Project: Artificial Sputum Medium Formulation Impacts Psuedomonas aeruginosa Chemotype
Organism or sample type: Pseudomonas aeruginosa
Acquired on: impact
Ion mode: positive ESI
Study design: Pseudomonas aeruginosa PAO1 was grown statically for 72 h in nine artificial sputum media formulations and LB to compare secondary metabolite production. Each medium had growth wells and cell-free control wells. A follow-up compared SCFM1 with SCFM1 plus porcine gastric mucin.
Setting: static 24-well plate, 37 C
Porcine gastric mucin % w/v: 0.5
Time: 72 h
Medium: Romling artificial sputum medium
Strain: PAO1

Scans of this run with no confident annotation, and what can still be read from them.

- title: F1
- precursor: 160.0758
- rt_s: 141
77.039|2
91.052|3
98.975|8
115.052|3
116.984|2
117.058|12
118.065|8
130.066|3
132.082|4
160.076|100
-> Composition C10H10NO+; not identified further. This scan alone may not settle the call.

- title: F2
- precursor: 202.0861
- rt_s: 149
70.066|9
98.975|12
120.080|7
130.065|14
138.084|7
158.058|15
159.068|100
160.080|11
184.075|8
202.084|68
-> Ion C12H12NO2+, likely [M+H]+ of C12H11NO2; structure open.
Peak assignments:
- 202.084 precursor
- 184.075 C12H10NO+ (H2O lost)
- 159.068 C10H9NO+•
- 130.065 C9H8N+ (C3H4O2 lost)
- 120.080 C8H10N+ (C4H2O2 lost)
- 70.066 C4H8N+ (C8H4O2 lost)

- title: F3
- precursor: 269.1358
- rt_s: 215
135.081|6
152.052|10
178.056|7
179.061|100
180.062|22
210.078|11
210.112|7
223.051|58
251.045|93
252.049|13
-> Unknown.
